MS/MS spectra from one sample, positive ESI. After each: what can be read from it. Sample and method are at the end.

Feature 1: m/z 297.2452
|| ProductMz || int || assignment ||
|| 79.054 || 282 || C6H7+ ||
|| 81.071 || 625 || C6H9+ ||
|| 93.071 || 505 || C7H9+ ||
|| 95.087 || 1000 || C7H11+ ||
|| 107.086 || 374 || C8H11+ ||
|| 109.103 || 613 || C8H13+ ||
|| 119.087 || 392 || C9H11+ ||
|| 121.102 || 365 || C9H13+ ||
|| 133.103 || 377 || C10H13+ ||
|| 135.119 || 387 || C10H15+ ||
A weak lead: FA 18:2;O, C18H32O3, [M+H]+. Eluted at 5.7 min.

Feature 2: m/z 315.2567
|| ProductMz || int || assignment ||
|| 81.071 || 709 || C6H9+ ||
|| 93.071 || 424 || C7H9+ ||
|| 95.087 || 1000 || C7H11+ ||
|| 107.086 || 320 || C8H11+ ||
|| 109.102 || 812 || C8H13+ ||
|| 119.086 || 309 || C9H11+ ||
|| 121.103 || 456 || C9H13+ ||
|| 133.103 || 310 || C10H13+ ||
|| 135.118 || 431 || C10H15+ ||
|| 161.134 || 242 || C12H17+ ||
Ion C18H35O4+, likely [M+H]+ of C18H34O4; structure open. Eluted at 5.7 min.
Ranked candidates for C18H34O4 [M+H]+: 18-hydroxy-(9,10)-epoxy-octadecanoate, O=C(O)CCCCCCCC1OC1CCCCCCCCO 0.11; something else 0.89

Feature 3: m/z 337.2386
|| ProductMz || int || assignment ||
|| 121.103 || 122 || C9H13+ ||
|| 123.081 || 216 || C8H11O+ ||
|| 133.101 || 96 ||  ||
|| 145.104 || 183 || C11H13+ ||
|| 157.017 || 107 ||  ||
|| 159.121 || 136 ||  ||
|| 173.132 || 182 ||  ||
|| 321.262 || 300 ||  ||
|| 335.219 || 117 ||  ||
|| 337.239 || 1000 || C18H34NaO4+ (precursor) ||
Ion C18H34NaO4+, likely [M+Na]+ of C18H34O4; structure open. Another ion of the same compound would help confirm this. Eluted at 5.7 min.

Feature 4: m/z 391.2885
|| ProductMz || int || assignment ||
|| 145.102 || 517 || C11H13+ ||
|| 149.134 || 199 || C11H17+ ||
|| 199.150 || 214 || C15H19+ ||
|| 201.166 || 166 || C15H21+ ||
|| 213.166 || 158 || C16H21+ ||
|| 215.181 || 198 || C16H23+ ||
|| 309.261 || 1000 || C23H33+ ||
|| 310.264 || 243 ||  ||
|| 337.256 || 228 || C24H33O+ ||
|| 355.266 || 469 || C24H35O2+ ||
Ion C24H39O4+, likely [M+H]+ of C24H38O4; structure open. Class: Steroids and steroid derivatives. A better scan would help confirm this. Eluted at 5.8 min.
Ranked candidates for C24H38O4 [M+H]+: Apocholic acid, CC(CCC(=O)O)C1CCC2=C3CCC4CC(O)CCC4(C)C3CC(O)C21C 0.30; CC(CCC(=O)O)C1CCC2C3CCC4CCCCC4(C)C3C(=O)C(O)C12C 0.07; 3beta-Hydroxy-11-oxo-5beta-cholan-24-oic Acid, CC(CCC(=O)O)C1CCC2C3CCC4CC(O)CCC4(C)C3C(=O)CC12C 0.05; 3a,7k-chenodeoxy-cholic-acid, CC(CCC(=O)O)C1CCC2C3C(=O)CC4CC(O)CCC4(C)C3CCC12C 0.04; something else 0.54

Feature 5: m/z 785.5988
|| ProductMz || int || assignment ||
|| 309.261 || 393 || C23H33+ ||
|| 337.256 || 153 ||  ||
|| 339.272 || 149 || C24H35O+ ||
|| 355.267 || 718 || C24H35O2+ ||
|| 356.270 || 232 ||  ||
|| 357.282 || 1000 || C24H37O2+ ||
|| 358.286 || 251 ||  ||
|| 373.278 || 880 || C24H37O3+ ||
|| 374.281 || 307 ||  ||
|| 391.288 || 417 || C24H39O4+ ||
Tentative composition C48H81O8+. Eluted at 5.8 min.

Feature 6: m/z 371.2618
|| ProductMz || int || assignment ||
|| 105.071 || 179 || C8H9+ ||
|| 133.104 || 248 || C10H13+ ||
|| 145.103 || 355 || C11H13+ ||
|| 147.118 || 1000 || C11H15+ ||
|| 159.118 || 219 || C12H15+ ||
|| 193.051 || 211 ||  ||
|| 197.136 || 187 ||  ||
|| 199.149 || 234 || C15H19+ ||
|| 213.168 || 248 ||  ||
|| 325.255 || 624 || C23H33O+ ||
Ion formula C24H35O3+; adduct and structure open. A better scan would help confirm this. Eluted at 5.8 min.

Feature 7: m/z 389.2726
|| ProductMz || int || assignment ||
|| 145.103 || 434 || C11H13+ ||
|| 147.119 || 1000 || C11H15+ ||
|| 159.119 || 250 || C12H15+ ||
|| 161.133 || 260 || C12H17+ ||
|| 199.150 || 373 || C15H19+ ||
|| 213.166 || 294 || C16H21+ ||
|| 228.050 || 304 ||  ||
|| 307.246 || 254 || C23H31+ ||
|| 325.256 || 731 || C23H33O+ ||
|| 353.252 || 275 || C24H33O2+ ||
Tentatively 3,12-Diketocholanic acid, CC(CCC(=O)O)C1CCC2C3CCC4CC(=O)CCC4(C)C3CC(=O)C12C (C24H36O4, [M+H]+). Eluted at 5.9 min.
Ranked candidates for C24H36O4 [M+H]+: 3,12-Diketocholanic acid, CC(CCC(=O)O)C1CCC2C3CCC4CC(=O)CCC4(C)C3CC(=O)C12C 0.68; 7,12-Dioxo-5beta-cholan-24-oic acid, CC(CCC(=O)O)C1CCC2C3C(=O)CC4CCCCC4(C)C3CC(=O)C12C 0.03; something else 0.29

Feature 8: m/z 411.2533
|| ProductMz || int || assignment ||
|| 119.088 || 182 || C9H11+ ||
|| 145.103 || 227 || C11H13+ ||
|| 147.118 || 159 || C11H15+ ||
|| 161.134 || 182 || C12H17+ ||
|| 173.137 || 130 ||  ||
|| 209.080 || 131 ||  ||
|| 355.268 || 316 ||  ||
|| 356.269 || 165 ||  ||
|| 409.260 || 157 ||  ||
|| 411.255 || 1000 || C24H36NaO4+ (precursor) ||
Tentative composition C24H36NaO4+. A better scan would help confirm this. Eluted at 5.9 min.

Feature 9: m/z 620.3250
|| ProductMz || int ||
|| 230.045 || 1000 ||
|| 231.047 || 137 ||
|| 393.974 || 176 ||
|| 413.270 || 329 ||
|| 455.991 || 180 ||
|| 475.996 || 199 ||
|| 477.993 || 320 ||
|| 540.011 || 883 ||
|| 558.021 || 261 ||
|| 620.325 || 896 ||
Tentative composition C34H47NNaO8+. Another ion of the same compound would help confirm this. Eluted at 5.9 min.

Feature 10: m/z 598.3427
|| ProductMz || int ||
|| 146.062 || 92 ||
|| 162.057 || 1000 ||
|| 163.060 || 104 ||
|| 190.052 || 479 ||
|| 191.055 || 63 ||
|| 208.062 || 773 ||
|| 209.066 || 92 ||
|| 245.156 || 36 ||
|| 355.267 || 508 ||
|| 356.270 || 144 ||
Candidate ion formulas, none certain: C34H48NO8+ 0.19. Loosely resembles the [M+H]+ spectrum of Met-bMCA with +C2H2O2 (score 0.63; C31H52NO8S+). Eluted at 5.9 min.

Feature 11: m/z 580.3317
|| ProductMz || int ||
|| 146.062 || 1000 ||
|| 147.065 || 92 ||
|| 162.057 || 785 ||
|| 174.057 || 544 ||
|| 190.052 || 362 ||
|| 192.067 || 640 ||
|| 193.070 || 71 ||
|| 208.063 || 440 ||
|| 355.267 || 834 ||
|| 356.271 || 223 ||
Candidate ion formulas, none certain: C34H46NO7+ 0.12. Eluted at 5.9 min.

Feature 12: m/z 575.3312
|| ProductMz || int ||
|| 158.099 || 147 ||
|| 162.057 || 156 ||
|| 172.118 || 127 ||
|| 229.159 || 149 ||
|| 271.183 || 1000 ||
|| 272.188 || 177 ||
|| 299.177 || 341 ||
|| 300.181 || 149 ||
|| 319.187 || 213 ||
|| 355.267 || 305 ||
No confident match or formula. Eluted at 5.9 min.

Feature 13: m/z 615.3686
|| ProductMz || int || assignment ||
|| 162.057 || 697 || C9H8NO2+ ||
|| 163.061 || 62 ||  ||
|| 190.051 || 512 || C10H8NO3+ ||
|| 208.063 || 1000 || C10H10NO4+ ||
|| 209.066 || 118 ||  ||
|| 230.044 || 438 || C12H8NO4+ ||
|| 337.256 || 47 || C24H33O+ ||
|| 355.266 || 580 || C24H35O2+ ||
|| 356.270 || 139 ||  ||
|| 413.269 || 121 ||  ||
Tentative composition C34H51N2O8+. Eluted at 6.0 min.

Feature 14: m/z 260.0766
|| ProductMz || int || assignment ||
|| 175.046 || 67 ||  ||
|| 200.072 || 66 || C12H10NO2+ ||
|| 203.042 || 237 ||  ||
|| 212.073 || 49 || C13H10NO2+ ||
|| 216.050 || 199 || C12H10NOS+ ||
|| 228.050 || 47 || C13H10NOS+ ||
|| 230.029 || 146 || C12H8NO2S+ ||
|| 245.053 || 1000 ||  ||
|| 246.056 || 124 ||  ||
|| 260.076 || 70 || C14H14NO2S+ (precursor) ||
Ion C14H14NO2S+, likely [M+H]+ of C14H13NO2S; structure open. Eluted at 6.0 min.

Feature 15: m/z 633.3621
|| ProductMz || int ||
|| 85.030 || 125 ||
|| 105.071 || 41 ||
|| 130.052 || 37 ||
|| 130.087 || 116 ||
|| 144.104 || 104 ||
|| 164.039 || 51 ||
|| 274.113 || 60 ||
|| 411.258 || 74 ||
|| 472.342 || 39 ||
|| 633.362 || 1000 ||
By mass alone: 85.030 C4H5O2+. Eluted at 6.0 min.

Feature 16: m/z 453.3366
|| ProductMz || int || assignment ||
|| 147.119 || 79 || C11H15+ ||
|| 149.133 || 89 || C11H17+ ||
|| 161.134 || 98 || C12H17+ ||
|| 175.150 || 104 || C13H19+ ||
|| 215.181 || 108 || C16H23+ ||
|| 247.172 || 84 || C16H23O2+ ||
|| 355.266 || 83 || C24H35O2+ ||
|| 357.282 || 1000 || C24H37O2+ ||
|| 358.286 || 291 ||  ||
|| 415.284 || 288 ||  ||
Tentative composition C30H45O3+. A better scan would help confirm this. Eluted at 6.1 min.

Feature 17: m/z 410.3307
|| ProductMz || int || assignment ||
|| 135.119 || 291 || C10H15+ ||
|| 147.117 || 198 || C11H15+ ||
|| 149.134 || 180 || C11H17+ ||
|| 161.134 || 233 || C12H17+ ||
|| 243.213 || 684 ||  ||
|| 247.172 || 211 ||  ||
|| 337.255 || 307 ||  ||
|| 355.267 || 456 ||  ||
|| 357.282 || 1000 || C24H37O2+ ||
|| 358.284 || 277 ||  ||
[M+NH4]+ of C24H40O4; probably Deoxycholic acid, CC(CCC(=O)O)C1CCC2C3CCC4CC(O)CCC4(C)C3CC(O)C12C or a near isomer. Eluted at 6.1 min.
Ranked candidates for C24H40O4 [M+NH4]+: Deoxycholic acid, CC(CCC(=O)O)C1CCC2C3CCC4CC(O)CCC4(C)C3CC(O)C12C 0.15; Hyodeoxycholic acid, CC(CCC(=O)O)C1CCC2C3CC(O)C4CC(O)CCC4(C)C3CCC12C 0.11; ChenoDeoxyCholic acid, CC(CCC(=O)O)C1CCC2C3C(O)CC4CC(O)CCC4(C)C3CCC12C 0.07; CC1CCC2(C)C(C1)CC(O)C1C3CCC(C(C)CCC(=O)O)C3C(O)CC12 0.06; CC(CCC(=O)O)C1CCC2C3CCC4CC(O)CCC4(C)C3C(O)CC12C 0.04; something else 0.57

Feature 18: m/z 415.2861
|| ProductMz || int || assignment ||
|| 107.087 || 238 || C8H11+ ||
|| 133.102 || 266 || C10H13+ ||
|| 145.103 || 333 || C11H13+ ||
|| 159.118 || 294 || C12H15+ ||
|| 213.166 || 230 || C16H21+ ||
|| 227.181 || 230 || C17H23+ ||
|| 289.221 || 233 || C19H29O2+ ||
|| 397.314 || 1000 ||  ||
|| 398.319 || 385 ||  ||
|| 413.271 || 292 ||  ||
Ion formula C24H40NaO4+; adduct and structure open. Eluted at 6.1 min.

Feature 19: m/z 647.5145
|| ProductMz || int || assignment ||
|| 95.087 || 75 || C7H11+ ||
|| 109.102 || 89 || C8H13+ ||
|| 123.042 || 70 ||  ||
|| 123.117 || 60 || C9H15+ ||
|| 147.118 || 58 || C11H15+ ||
|| 261.224 || 219 || C18H29O+ ||
|| 262.227 || 55 ||  ||
|| 279.234 || 1000 || C18H31O2+ ||
|| 280.238 || 241 ||  ||
|| 297.244 || 327 || C18H33O3+ ||
Tentative composition C36H71O9+. Eluted at 6.2 min.

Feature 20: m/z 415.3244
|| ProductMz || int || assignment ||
|| 107.088 || 151 || C8H11+ ||
|| 119.087 || 155 || C9H11+ ||
|| 133.102 || 163 || C10H13+ ||
|| 145.102 || 249 || C11H13+ ||
|| 147.118 || 161 || C11H15+ ||
|| 159.118 || 279 || C12H15+ ||
|| 161.133 || 182 || C12H17+ ||
|| 213.166 || 212 || C16H21+ ||
|| 397.316 || 1000 || C27H41O2+ ||
|| 398.316 || 288 ||  ||
[M+H-2H2O]+ of C27H46O5; probably trihydroxycholestanoic acid, CC(CCCC(C)C1CCC2C3C(O)CC4CC(O)CCC4(C)C3CC(O)C12C)C(=O)O or a near isomer. Class: Steroids and steroid derivatives. Eluted at 6.2 min.
Ranked candidates for C27H46O5 [M+H-2H2O]+: trihydroxycholestanoic acid, CC(CCCC(C)C1CCC2C3C(O)CC4CC(O)CCC4(C)C3CC(O)C12C)C(=O)O 0.21; CC(CCCC(C)C1CC(O)C2C3C(O)CC4CC(O)CCC4(C)C3CCC12C)C(=O)O 0.06; CCC1C(O)C2C(CC(O)C3(C)C(C(C)CC(C)C(=O)O)CCC23)C2(C)CCC(O)CC12 0.04; something else 0.69

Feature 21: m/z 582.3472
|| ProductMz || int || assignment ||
|| 146.061 || 1000 || C9H8NO+ ||
|| 147.065 || 102 ||  ||
|| 174.057 || 648 || C10H8NO2+ ||
|| 175.060 || 79 ||  ||
|| 192.067 || 837 || C10H10NO3+ ||
|| 193.071 || 101 ||  ||
|| 245.156 || 48 || C16H21O2+ ||
|| 337.257 || 32 ||  ||
|| 355.266 || 653 || C24H35O2+ ||
|| 356.270 || 186 ||  ||
Tentative composition C34H48NO7+. Another ion of the same compound would help confirm this. Eluted at 6.2 min.

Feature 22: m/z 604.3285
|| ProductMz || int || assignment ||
|| 146.061 || 32 ||  ||
|| 174.056 || 34 ||  ||
|| 192.067 || 64 || C10H10NO3+ ||
|| 214.049 || 1000 ||  ||
|| 215.052 || 107 ||  ||
|| 355.266 || 39 ||  ||
|| 356.269 || 23 ||  ||
|| 413.270 || 385 ||  ||
|| 414.274 || 109 ||  ||
|| 604.328 || 836 || C34H47NNaO7+ (precursor) ||
Tentative composition C34H47NNaO7+. Eluted at 6.2 min.
Ranked candidates for C34H47NO7 [M+Na]+: CC(CCC(=O)O)C1CCC2C3C(O)CC4CC(OC(=O)CC5C(=O)Nc6ccccc65)CCC4(C)C3CC(O)C12C (in silico) 0.23; something else 0.77

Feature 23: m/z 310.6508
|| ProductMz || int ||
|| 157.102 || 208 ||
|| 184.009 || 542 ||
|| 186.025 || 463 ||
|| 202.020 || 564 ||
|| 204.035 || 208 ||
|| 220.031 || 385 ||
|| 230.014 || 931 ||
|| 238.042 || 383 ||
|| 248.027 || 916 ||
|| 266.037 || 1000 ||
Not annotated. Eluted at 6.2 min.

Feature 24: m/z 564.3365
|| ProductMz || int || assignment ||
|| 123.043 || 126 || C7H7O2+ ||
|| 145.103 || 91 || C11H13+ ||
|| 146.061 || 1000 || C9H8NO+ ||
|| 174.056 || 687 || C10H8NO2+ ||
|| 192.068 || 457 || C10H10NO3+ ||
|| 193.072 || 69 ||  ||
|| 335.222 || 87 || C20H31O4+ ||
|| 355.267 || 665 || C24H35O2+ ||
|| 356.270 || 245 ||  ||
|| 561.342 || 152 ||  ||
Ion C34H46NO6+, likely [M+H]+ of C34H45NO6; structure open. Eluted at 6.2 min.
Ranked candidates for C34H45NO6 [M+H]+: CC(CCC(=O)O)C1CCC2C3C(=O)CC4CC(OC(=O)CC5C(=O)Nc6ccccc65)CCC4(C)C3CCC12C (in silico) 0.19; something else 0.81

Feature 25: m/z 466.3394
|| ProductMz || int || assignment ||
|| 75.027 || 219 || C3H7S+ ||
|| 149.133 || 158 || C11H17+ ||
|| 161.134 || 157 || C12H17+ ||
|| 189.165 || 169 || C14H21+ ||
|| 215.182 || 224 ||  ||
|| 299.261 || 288 || C18H35O3+ ||
|| 321.261 || 265 ||  ||
|| 339.270 || 514 ||  ||
|| 430.317 || 1000 || C27H44NOS+ ||
|| 431.322 || 347 ||  ||
Tentatively CSCCNC(=O)CCC(C)C1CCC2C3CCC4CC(O)CCC4(C)C3CC(O)C12C (C27H47NO3S, [M+H]+). Class: Steroids and steroid derivatives. Eluted at 6.3 min.
Ranked candidates for C27H47NO3S [M+H]+: CSCCNC(=O)CCC(C)C1CCC2C3CCC4CC(O)CCC4(C)C3CC(O)C12C 0.54; CSCCNC(=O)CCC(C)C1CCC2C3C(O)CC4CC(O)CCC4(C)C3CCC12C 0.06; something else 0.40

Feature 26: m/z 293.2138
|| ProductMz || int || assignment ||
|| 95.052 || 133 ||  ||
|| 105.072 || 96 || C8H9+ ||
|| 121.103 || 84 || C9H13+ ||
|| 123.083 || 97 ||  ||
|| 137.055 || 89 ||  ||
|| 151.114 || 955 || C10H15O+ ||
|| 161.098 || 86 || C11H13O+ ||
|| 177.130 || 81 || C12H17O+ ||
|| 237.110 || 136 ||  ||
|| 293.213 || 1000 || C18H29O3+ (precursor) ||
Ion C18H29O3+, likely [M+H]+ of C18H28O3; structure open. Eluted at 6.3 min.

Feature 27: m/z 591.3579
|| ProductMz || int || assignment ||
|| 188.145 || 288 || C13H18N+ ||
|| 189.149 || 46 ||  ||
|| 222.129 || 627 || C16H16N+ ||
|| 223.133 || 105 ||  ||
|| 229.157 || 73 || C11H21N2O3+ ||
|| 335.214 || 1000 || C22H27N2O+ ||
|| 336.217 || 263 ||  ||
|| 363.209 || 394 || C23H27N2O2+ ||
|| 364.213 || 124 ||  ||
|| 476.293 || 88 || C29H38N3O3+ ||
Tentative composition C34H47N4O5+. Eluted at 6.3 min.

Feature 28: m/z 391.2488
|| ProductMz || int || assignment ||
|| 93.071 || 51 || C7H9+ ||
|| 95.087 || 51 || C7H11+ ||
|| 107.086 || 69 || C8H11+ ||
|| 121.101 || 63 || C9H13+ ||
|| 123.043 || 54 || C7H7O2+ ||
|| 123.081 || 68 || C8H11O+ ||
|| 165.057 || 187 || C9H9O3+ ||
|| 278.254 || 52 ||  ||
|| 389.245 || 60 ||  ||
|| 391.249 || 1000 ||  ||
Tentative composition C23H35O5+. Eluted at 6.4 min.

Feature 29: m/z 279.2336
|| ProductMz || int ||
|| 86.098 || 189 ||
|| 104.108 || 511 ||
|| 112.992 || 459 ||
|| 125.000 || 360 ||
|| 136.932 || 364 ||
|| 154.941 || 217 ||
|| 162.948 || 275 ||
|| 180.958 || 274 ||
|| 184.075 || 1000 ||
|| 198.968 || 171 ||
By mass alone: 86.098 C5H12N+. Eluted at 6.4 min.

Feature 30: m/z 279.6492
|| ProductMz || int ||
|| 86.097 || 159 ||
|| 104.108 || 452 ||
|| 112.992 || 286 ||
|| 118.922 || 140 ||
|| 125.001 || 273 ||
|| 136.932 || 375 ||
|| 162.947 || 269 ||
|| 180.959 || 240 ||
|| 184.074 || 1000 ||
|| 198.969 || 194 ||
Unassigned. Eluted at 6.4 min.

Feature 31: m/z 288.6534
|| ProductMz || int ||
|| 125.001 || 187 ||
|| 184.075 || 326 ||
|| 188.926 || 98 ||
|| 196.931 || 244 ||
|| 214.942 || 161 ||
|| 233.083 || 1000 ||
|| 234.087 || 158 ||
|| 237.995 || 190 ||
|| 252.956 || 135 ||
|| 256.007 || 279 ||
No confident match or formula. Eluted at 6.4 min.

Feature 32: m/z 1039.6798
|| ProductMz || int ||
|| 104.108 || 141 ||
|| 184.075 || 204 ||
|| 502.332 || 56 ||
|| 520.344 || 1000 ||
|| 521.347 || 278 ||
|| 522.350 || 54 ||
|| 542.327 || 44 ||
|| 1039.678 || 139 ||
Tentative composition C52H101N2O14P2+. Much of the strong signal is not assigned to this ion. Eluted at 6.4 min.

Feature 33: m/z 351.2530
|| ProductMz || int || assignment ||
|| 95.088 || 97 || C7H11+ ||
|| 123.045 || 772 || C7H7O2+ ||
|| 123.081 || 126 || C8H11O+ ||
|| 137.062 || 87 || C8H9O2+ ||
|| 181.087 || 90 || C10H13O3+ ||
|| 221.082 || 107 ||  ||
|| 293.139 || 140 ||  ||
|| 333.246 || 140 || C21H33O3+ ||
|| 349.199 || 155 ||  ||
|| 351.251 || 1000 || C21H35O4+ (precursor) ||
Ion C21H35O4+, likely [M+H]+ of C21H34O4; structure open. A better scan would help confirm this. Eluted at 6.5 min.

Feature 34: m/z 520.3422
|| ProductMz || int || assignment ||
|| 104.107 || 241 || C5H14NO+ ||
|| 123.041 || 84 ||  ||
|| 123.080 || 83 || C8H11O+ ||
|| 125.002 || 77 || C2H6O4P+ ||
|| 130.066 || 81 || C9H8N+ ||
|| 146.983 || 73 || C4H4O4P+ ||
|| 184.075 || 1000 ||  ||
|| 185.079 || 67 ||  ||
|| 313.275 || 108 || C19H37O3+ ||
|| 520.343 || 151 || C26H51NO7P+ (precursor) ||
A weak lead: LPC 18:2, C26H50NO7P, [M+H]+. Eluted at 6.6 min.

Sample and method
Organism or sample type: Mus musculus
Acquired on: maXis
Study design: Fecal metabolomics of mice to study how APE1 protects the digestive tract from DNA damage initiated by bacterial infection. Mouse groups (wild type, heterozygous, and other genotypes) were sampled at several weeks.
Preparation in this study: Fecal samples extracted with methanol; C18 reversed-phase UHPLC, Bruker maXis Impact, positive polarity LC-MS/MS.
Material: feces
Extract: methanol
Method: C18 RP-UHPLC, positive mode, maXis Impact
Dataset: SEED Mouse Fecal
Keywords: mouse, fecal, SEED
